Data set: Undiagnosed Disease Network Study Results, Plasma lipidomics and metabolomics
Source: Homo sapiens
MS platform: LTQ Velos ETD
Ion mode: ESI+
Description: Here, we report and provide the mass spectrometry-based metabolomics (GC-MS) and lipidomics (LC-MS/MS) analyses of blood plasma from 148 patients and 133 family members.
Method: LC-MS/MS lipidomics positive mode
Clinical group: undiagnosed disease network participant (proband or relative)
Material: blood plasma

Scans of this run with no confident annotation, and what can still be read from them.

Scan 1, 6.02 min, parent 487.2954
319.109	18	C17H20O4P+
375.171	100	C21H28O4P+
431.234	15	C25H36O4P+ loss of C4H8
Best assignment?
[M+H]+ of C29H43O4P; best candidate, uncertain: CC(C)(C)c1cc2c(c(C(C)(C)C)c1)OP(=O)(O)Oc1c(cc(C(C)(C)C)cc1C(C)(C)C)C2. Likely class: Organic phosphoric acids and derivatives. Confidence 0.54.
Structure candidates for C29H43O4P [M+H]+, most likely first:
CC(C)(C)c1cc2c(c(C(C)(C)C)c1)OP(=O)(O)Oc1c(cc(C(C)(C)C)cc1C(C)(C)C)C2, p=54%
CC(C)(C)c1ccc2c(C(C)(C)C)c1Cc1c(C(C)(C)C)ccc(c1C(C)(C)C)OP(=O)(O)O2, p=4%
COP1(=O)Oc2c(cc(C(C)(C)C)cc2C(C)(C)C)-c2cc(C(C)(C)C)cc(C(C)(C)C)c2O1, p=4%
CC(C)(C)c1cc2c(c(C(C)(C)C)c1)Cc1c(cc(C(C)(C)C)cc1C(C)(C)C)OP(=O)(O)O2, p=4%
none of these, p=34%

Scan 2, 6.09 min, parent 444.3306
121.065	34	C8H9O+
133.086	52
147.080	7	C10H11O+
165.091	54	C10H13O2+
177.112	11
209.117	24	C12H17O3+
227.128	8	C12H19O4+
233.190	18	C16H25O+ from *CCOc1ccc(C(C)(C)CC(C)(C)C)cc1
271.153	7	C14H23O5+
277.216	33
315.180	100	C16H27O6+ from *c1ccc(OCCOCCOCCOCCOCCO)cc1
321.242	3
427.304	10	C24H43O6+ loss of NH3
What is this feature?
Likely CC(C)(C)CC(C)(C)c1ccc(OCCOCCOCCOCCOCCO)cc1 (C24H42O6, [M+NH4]+). Likely class: Benzene and substituted derivatives. Confidence 0.71.
Structure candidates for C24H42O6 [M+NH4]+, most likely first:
CC(C)(C)CC(C)(C)c1ccc(OCCOCCOCCOCCOCCO)cc1, p=71%
CCCCCC(C)(C)c1ccc(OCCOCCOCCOCCOCCO)cc1, p=4%
none of these, p=25%

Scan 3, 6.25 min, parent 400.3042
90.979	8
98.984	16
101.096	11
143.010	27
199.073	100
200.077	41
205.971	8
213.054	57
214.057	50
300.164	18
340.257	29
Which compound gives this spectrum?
Ion formula probably C22H42NO5+. A better scan would help confirm this.

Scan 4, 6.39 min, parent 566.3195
104.107	3
146.982	55	C2H5NaO4P+
361.273	17	C23H37O3+
383.255	27
507.247	100	C25H41NaO7P+ loss of C3H9N
566.321	20	precursor
Which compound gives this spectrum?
Probably LPC 20:4, C28H50NO7P, as [M+Na]+. Confidence 0.89.

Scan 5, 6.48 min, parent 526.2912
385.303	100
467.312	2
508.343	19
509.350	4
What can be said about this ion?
The ion is C27H45NO7P+. A better scan would help confirm this.

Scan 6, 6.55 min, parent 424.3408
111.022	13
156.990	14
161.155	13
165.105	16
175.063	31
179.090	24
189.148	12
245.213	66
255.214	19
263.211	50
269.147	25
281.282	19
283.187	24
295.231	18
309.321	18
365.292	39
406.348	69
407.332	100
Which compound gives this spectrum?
Ion formula probably C25H46NO4+.

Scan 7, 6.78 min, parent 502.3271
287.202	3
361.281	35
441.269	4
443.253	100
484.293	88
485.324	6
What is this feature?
Ion formula probably C26H49NO6P+. A better scan would help confirm this.

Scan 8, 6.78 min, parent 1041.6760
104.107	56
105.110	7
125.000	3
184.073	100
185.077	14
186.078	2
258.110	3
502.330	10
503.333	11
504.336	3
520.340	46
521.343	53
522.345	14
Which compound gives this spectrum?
Ion formula probably C52H101N2O14P2+. What was isolated is the M+2 isotope of that ion. Confidence 0.75.

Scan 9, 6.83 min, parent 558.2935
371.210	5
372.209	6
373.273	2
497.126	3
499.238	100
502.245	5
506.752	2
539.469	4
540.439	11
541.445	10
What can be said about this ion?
The ion is C26H50KNO7P+. This ion alone may not settle the call. Some main peaks are unassigned, so the spectrum may be mixed.

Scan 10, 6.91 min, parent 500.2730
337.273	4	C21H37O3+
439.221	14	C21H37NaO6P+ loss of C2H7NO
457.232	100	C21H39NaO7P+ loss of C2H5N
500.279	16	precursor
What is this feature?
Tentatively the lipid LPE 18:2 (C23H44NO7P, [M+Na]+). Confidence 0.52.

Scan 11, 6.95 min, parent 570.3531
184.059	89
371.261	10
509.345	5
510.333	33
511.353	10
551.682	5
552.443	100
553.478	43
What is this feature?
Ion formula probably C30H53NO7P+. A better scan would help confirm this. Some main peaks are unassigned, so the spectrum may be mixed.

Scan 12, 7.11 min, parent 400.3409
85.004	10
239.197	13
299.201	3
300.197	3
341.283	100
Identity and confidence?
Ion formula probably C23H46NO4+. Some main peaks are unassigned, so the spectrum may be mixed.

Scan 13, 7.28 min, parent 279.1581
95.085	73	C7H11+
109.101	52	C8H13+
121.101	20	C9H13+
123.080	18	C8H11O+
123.117	46	C9H15+
135.117	18	C10H15+
137.096	17	C9H13O+
137.132	43	C10H17+
149.023	87	C8H5O3+
151.148	22	C11H19+
159.117	15	C12H15+
163.111	14	C11H15O+
173.132	22	C13H17+
191.143	17	C13H19O+ loss of C3H4O3
195.138	16	C12H19O2+ loss of C4H4O2
209.153	16	C13H21O2+ loss of C3H2O2
261.221	39
279.157	100	precursor
Best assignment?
Likely formula C16H22O4 ([M+H]+, ion C16H23O4+). Likely class: Benzene and substituted derivatives. Confidence 0.94.
Structure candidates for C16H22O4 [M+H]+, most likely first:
Dibutyl phthalate, CCCCOC(=O)c1ccccc1C(=O)OCCCC, p=30%
Diisobutyl phthalate, CC(C)COC(=O)c1ccccc1C(=O)OCC(C)C, p=10%
MEHP, CCCCC(CC)COC(=O)c1ccccc1C(=O)O, p=4%
none of these, p=56%

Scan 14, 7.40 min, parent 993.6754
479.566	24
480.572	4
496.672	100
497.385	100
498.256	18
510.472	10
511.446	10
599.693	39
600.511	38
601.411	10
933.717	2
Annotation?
The ion is C48H101N2O14P2+. What was isolated is the M+2 isotope of that ion.

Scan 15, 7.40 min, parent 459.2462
146.982	33	C2H5NaO4P+
176.992	1
257.248	1
313.274	27	C19H37O3+
335.254	1
415.222	5	C19H37NaO6P+ loss of C2H4O
459.248	100	precursor
Best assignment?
Tentatively C=COP(=O)(O)OCC(O)COC(=O)CCCCCCCCCCCCCCC or a related isomer (C21H41O7P, [M+Na]+). Likely class: Glycerophospholipids. Confidence 0.51.
Structure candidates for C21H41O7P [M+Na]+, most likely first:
C=COP(=O)(O)OCC(O)COC(=O)CCCCCCCCCCCCCCC, p=25%
CCCCCCCCCCCCCCCC(=O)OCC(O)COP1(=O)OCCO1 (in silico), p=10%
none of these, p=65%

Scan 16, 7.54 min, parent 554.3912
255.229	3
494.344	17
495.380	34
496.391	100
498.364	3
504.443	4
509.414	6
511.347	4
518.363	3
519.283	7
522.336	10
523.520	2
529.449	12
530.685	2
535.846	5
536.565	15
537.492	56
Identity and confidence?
Ion formula probably C26H57N3O7P+. A better scan would help confirm this.

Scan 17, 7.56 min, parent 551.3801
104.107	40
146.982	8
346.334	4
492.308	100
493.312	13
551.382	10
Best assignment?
Mass differences fit C3H9N to 492.308. Low-mass fragments fit 104.107 C5H14NO+.

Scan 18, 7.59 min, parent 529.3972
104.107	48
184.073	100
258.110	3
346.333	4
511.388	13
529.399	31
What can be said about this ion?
Mass differences fit H2O to 511.388. Candidate ion formulas, none certain: C32H53N2O4+ (score 0.88, explains 89%). Top candidate: [M+H]+ of C32H52N2O4. Under C32H53N2O4+: fragment formulas: 511.388 C32H51N2O3+, 104.107 C5H14NO+.

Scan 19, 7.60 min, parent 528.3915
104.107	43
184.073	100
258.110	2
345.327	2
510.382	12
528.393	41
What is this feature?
Mass differences fit H2O to 510.382. Low-mass fragments fit 104.107 C5H14NO+.

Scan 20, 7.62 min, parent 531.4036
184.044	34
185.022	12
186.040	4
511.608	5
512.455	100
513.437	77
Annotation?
Ion formula probably C33H55O5+. A better scan would help confirm this. Some main peaks are unassigned, so the spectrum may be mixed.

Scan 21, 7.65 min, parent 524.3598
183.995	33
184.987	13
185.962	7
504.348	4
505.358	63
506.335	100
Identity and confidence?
The ion is C26H53NO7P+. What was isolated is the M+2 isotope of that ion.

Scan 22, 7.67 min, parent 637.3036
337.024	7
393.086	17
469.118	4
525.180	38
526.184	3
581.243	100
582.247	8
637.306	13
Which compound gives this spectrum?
Mass differences fit C4H8 to 581.243. Candidate ion formulas, none certain: C29H49O15+ (score 0.83, explains 80%). Top candidate: [M+H]+ of C29H48O15. Under C29H49O15+: main product ions: 581.243 C25H41O15+, 525.180 C21H33O15+, 469.118 C17H25O15+, 393.086 C11H21O15+, 337.024 C7H13O15+.

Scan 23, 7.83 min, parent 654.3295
104.877	3
138.136	3
142.821	3
210.247	3
294.792	4
380.804	3
393.086	10	C15H23O8P2+
469.097	6
492.295	3
525.180	29	C25H35O8P2+
581.243	100	C29H43O8P2+ loss of C4H11N
617.304	4
637.304	37	C33H51O8P2+ loss of NH3
654.326	4	precursor
Which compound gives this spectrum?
Ion formula probably C33H54NO8P2+. Confidence 0.58.
Structure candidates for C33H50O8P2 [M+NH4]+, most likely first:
CC(C)(C)c1ccc(OP2(=O)OCC3(CO2)COP(=O)(Oc2ccc(C(C)(C)C)cc2C(C)(C)C)OC3)c(C(C)(C)C)c1, p=33%
none of these, p=67%

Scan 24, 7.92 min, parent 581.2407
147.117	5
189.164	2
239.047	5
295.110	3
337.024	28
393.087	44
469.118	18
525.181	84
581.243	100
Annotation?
Mass differences fit C4H8 to 525.181. Low-mass fragments fit 147.117 C11H15+. Candidate ion formulas, none certain: C29H43O8P2+ (score 0.24, explains 100%).

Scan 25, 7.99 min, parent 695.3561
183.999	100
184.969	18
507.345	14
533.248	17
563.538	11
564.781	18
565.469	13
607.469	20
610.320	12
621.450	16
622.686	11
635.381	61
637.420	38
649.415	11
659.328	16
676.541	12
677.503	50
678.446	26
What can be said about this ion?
Ion formula probably C35H57N2O8P2+. This ion alone may not settle the call.
